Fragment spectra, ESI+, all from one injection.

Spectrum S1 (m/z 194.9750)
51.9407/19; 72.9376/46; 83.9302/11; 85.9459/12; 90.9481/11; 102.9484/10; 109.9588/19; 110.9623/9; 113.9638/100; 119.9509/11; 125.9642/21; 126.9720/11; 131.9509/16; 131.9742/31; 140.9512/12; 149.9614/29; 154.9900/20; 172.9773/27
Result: Reads as inorganic or metal-containing ion. Retention 5.8 min.

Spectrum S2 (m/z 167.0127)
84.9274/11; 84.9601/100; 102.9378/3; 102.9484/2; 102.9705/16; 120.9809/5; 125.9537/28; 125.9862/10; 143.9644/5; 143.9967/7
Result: Reads as inorganic or metal-containing ion. Retention 5.8 min.

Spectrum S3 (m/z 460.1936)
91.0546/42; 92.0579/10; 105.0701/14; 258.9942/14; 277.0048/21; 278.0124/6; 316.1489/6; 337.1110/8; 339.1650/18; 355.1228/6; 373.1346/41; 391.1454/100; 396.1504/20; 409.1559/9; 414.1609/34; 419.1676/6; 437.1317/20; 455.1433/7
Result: Low-mass fragments fit 105.0701 C8H9+, 91.0546 C7H7+. Commonly read as 91.0546 (benzyl or tropylium), though other structures fit. No formula scored well. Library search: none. Retention 5.8 min.

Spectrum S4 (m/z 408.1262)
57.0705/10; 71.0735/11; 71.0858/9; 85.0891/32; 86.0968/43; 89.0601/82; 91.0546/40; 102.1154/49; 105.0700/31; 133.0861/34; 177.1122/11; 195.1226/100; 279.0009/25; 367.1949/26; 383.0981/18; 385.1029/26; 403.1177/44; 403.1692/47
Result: Low-mass fragments fit 105.0700 C8H9+, 91.0546 C7H7+, 89.0601 C4H9O2+, 86.0968 C5H12N+, 71.0858 C5H11+, 57.0705 C4H9+. Commonly read as 91.0546 (benzyl or tropylium), 89.0601 (polyethylene glycol unit), 86.0968 (leucine or isoleucine immonium), though other structures fit. No formula scored well. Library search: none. Retention 5.8 min.

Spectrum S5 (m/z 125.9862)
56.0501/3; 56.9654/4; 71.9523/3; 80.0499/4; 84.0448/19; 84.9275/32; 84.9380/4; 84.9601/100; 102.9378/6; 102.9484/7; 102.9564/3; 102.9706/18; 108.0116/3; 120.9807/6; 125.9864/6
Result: Probably not a sample metabolite as such: calcium adduct ion, CaC3H4NO2+. Retention 5.8 min.

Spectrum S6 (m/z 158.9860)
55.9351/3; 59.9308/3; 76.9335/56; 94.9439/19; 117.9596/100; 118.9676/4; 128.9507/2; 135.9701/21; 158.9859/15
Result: Reads as inorganic or metal-containing ion. Retention 5.8 min.

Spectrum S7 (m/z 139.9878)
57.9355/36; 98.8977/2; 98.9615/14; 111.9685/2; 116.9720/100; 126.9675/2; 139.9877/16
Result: Reads as inorganic or metal-containing ion. Retention 5.9 min.

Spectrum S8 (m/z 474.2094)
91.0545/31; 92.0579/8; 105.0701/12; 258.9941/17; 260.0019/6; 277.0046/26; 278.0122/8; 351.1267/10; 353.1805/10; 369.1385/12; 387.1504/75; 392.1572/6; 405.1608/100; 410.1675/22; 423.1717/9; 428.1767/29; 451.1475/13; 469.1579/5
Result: Low-mass fragments fit 105.0701 C8H9+, 91.0545 C7H7+. Commonly read as 91.0545 (benzyl or tropylium), though other structures fit. No formula scored well. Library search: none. Retention 5.9 min.

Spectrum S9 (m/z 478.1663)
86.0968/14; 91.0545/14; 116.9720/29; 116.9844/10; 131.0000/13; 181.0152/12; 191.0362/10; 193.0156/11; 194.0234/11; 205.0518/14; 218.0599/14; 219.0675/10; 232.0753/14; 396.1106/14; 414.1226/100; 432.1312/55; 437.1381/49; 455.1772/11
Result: Low-mass fragments fit 91.0545 C7H7+, 86.0968 C5H12N+. No formula scored well. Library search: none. Retention 5.9 min.

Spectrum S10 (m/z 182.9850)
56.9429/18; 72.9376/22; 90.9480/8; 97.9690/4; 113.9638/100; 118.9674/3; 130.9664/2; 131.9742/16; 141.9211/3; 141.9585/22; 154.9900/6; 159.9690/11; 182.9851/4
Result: Reads as inorganic or metal-containing ion. Retention 5.9 min.

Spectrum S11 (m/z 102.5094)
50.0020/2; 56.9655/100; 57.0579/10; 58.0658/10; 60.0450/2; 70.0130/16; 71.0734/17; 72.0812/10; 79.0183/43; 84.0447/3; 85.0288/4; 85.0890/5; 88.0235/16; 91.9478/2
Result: No formula scored well. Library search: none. Retention 5.9 min.

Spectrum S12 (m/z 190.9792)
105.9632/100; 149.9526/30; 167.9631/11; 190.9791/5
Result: Reads as inorganic or metal-containing ion. Retention 5.9 min.

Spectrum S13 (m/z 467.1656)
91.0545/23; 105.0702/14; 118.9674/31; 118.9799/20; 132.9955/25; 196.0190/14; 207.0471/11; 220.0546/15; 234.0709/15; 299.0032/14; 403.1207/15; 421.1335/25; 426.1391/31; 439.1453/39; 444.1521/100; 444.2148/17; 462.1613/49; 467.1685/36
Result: Low-mass fragments fit 105.0702 C8H9+, 91.0545 C7H7+. Commonly read as 91.0545 (benzyl or tropylium), though other structures fit. No formula scored well. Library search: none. Retention 5.9 min.

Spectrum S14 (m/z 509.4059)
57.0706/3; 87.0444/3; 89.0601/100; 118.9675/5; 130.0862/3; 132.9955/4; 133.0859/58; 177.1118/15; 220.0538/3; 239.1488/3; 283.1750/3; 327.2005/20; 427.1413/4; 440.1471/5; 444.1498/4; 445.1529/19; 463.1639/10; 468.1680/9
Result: C27H57O8+; most likely C27H56O8 as [M+H]+. No structure assigned. Retention 5.9 min.
Chance of each structure for C27H56O8 [M+H]+: CCCCCCCCCCCCCOCCOCCOCCOCCOCCOCCOCCO (10%); something else (90%)
Assigned peaks: 327.2005 = C14H31O8+

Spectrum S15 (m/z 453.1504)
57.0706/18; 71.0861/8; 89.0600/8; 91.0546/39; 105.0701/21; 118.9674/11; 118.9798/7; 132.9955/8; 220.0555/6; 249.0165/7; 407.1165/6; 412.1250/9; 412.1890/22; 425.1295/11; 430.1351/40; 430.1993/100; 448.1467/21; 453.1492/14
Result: Low-mass fragments fit 105.0701 C8H9+, 91.0546 C7H7+, 89.0600 C4H9O2+, 71.0861 C5H11+, 57.0706 C4H9+. Commonly read as 91.0546 (benzyl or tropylium), though other structures fit. No formula scored well. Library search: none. Retention 5.9 min.

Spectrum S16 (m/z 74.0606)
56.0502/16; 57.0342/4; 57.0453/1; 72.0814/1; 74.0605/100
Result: Ion formula probably C3H8NO+. Retention 5.9 min.
Chance of each structure for C3H7NO [M+H]+: 2-aminoprop-2-en-1-ol, C=C(N)CO (15%); N-Methylacetamide, CNC(C)=O (11%); Propanamide, CCC(N)=O (9%); 3-aminoprop-2-en-1-ol, NC=CCO (8%); Aminoacetone, CC(=O)CN (7%); something else (50%)
Assigned peaks: 74.0605 = C3H8NO+ precursor; 57.0342 = C3H5O+ loss of NH3; 56.0502 = C3H6N+ loss of H2O

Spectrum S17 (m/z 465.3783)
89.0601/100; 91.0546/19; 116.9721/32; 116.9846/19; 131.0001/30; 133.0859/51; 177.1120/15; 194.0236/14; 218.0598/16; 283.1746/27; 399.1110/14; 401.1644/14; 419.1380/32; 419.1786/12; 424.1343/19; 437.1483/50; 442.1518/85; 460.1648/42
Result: Ion formula probably C25H53O7+. Some main peaks are unassigned, so the spectrum may be mixed. Retention 5.9 min.

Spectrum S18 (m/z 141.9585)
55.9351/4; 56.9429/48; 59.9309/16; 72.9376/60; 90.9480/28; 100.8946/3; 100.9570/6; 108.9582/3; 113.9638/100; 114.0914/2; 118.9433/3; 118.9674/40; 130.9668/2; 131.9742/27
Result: Reads as inorganic or metal-containing ion. Retention 6.0 min.

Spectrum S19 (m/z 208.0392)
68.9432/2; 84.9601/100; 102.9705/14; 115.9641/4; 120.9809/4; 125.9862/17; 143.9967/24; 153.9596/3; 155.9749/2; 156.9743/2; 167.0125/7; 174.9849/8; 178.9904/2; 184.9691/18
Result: Reads as inorganic or metal-containing ion. Retention 6.0 min.

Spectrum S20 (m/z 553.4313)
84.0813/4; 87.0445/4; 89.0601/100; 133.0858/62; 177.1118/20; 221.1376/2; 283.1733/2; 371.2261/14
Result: C29H61O9+; most likely C29H60O9 as [M+H]+. No structure assigned. Retention 6.0 min.
Chance of each structure for C29H60O9 [M+H]+: CCCCCCCCCCCC(C)OCCOCCOCCOCCOCCOCCOCCOCCO (14%); CCCCCCCCCCCCCOCCOCCOCCOCCOCCOCCOCCOCCO (11%); something else (75%)
Assigned peaks: 89.0601 = C4H9O2+; 87.0445 = C4H7O2+

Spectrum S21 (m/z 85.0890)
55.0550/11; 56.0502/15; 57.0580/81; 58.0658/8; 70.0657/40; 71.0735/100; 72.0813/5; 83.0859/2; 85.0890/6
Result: Precursor loses C2H4 to 57.0580. Low-mass fragments fit 72.0813 C4H10N+, 70.0657 C4H8N+, 58.0658 C3H8N+, 56.0502 C3H6N+, 55.0550 C4H7+. Commonly read as 70.0657 (proline immonium), though other structures fit. No formula scored well. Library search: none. Retention 6.0 min.

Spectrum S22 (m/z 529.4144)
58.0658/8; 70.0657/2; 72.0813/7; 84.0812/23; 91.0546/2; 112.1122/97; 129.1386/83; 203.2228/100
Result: Low-mass fragments fit 129.1386 C7H17N2+, 112.1122 C7H14N+, 84.0812 C5H10N+, 72.0813 C4H10N+, 58.0658 C3H8N+. Commonly read as 84.0812 (lysine or pipecolate immonium), though other structures fit. No formula scored well. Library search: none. Retention 6.0 min.

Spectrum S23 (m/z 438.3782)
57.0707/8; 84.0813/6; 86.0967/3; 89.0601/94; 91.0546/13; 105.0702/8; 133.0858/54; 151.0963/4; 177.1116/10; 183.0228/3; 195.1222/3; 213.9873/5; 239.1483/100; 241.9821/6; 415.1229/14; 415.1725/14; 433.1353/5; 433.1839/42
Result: C23H52NO6+; most likely C23H48O6 as [M+NH4]+. No structure assigned. Likely class: Organooxygen compounds. Retention 6.0 min.
Chance of each structure for C23H48O6 [M+NH4]+: CCCCCCCCCCCC(C)OCCOCCOCCOCCOCCO (in silico) (12%); 2-[2-[2-[2-(2-tridecoxyethoxy)ethoxy]ethoxy]ethoxy]ethanol, CCCCCCCCCCCCCOCCOCCOCCOCCOCCO (9%); something else (79%)
Assigned peaks: 239.1483 = C10H23O6+; 151.0963 = C6H15O4+; 105.0702 = C8H9+; 91.0546 = C7H7+; 57.0707 = C4H9+

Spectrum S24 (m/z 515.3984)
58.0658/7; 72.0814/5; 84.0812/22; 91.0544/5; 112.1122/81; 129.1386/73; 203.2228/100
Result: Low-mass fragments fit 129.1386 C7H17N2+, 112.1122 C7H14N+, 91.0544 C7H7+, 84.0812 C5H10N+, 72.0814 C4H10N+, 58.0658 C3H8N+. Commonly read as 84.0812 (lysine or pipecolate immonium), though other structures fit. No formula scored well. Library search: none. Retention 6.0 min.

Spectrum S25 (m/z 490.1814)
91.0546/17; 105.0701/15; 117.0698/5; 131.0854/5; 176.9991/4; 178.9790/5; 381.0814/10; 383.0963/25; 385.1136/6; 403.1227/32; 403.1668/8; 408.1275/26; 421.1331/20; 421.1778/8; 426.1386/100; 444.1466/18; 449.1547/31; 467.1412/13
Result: Reads as metal adduct ion. Retention 6.0 min.

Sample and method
Acquired on: q-exactive plus
Run type: pooled QC
Data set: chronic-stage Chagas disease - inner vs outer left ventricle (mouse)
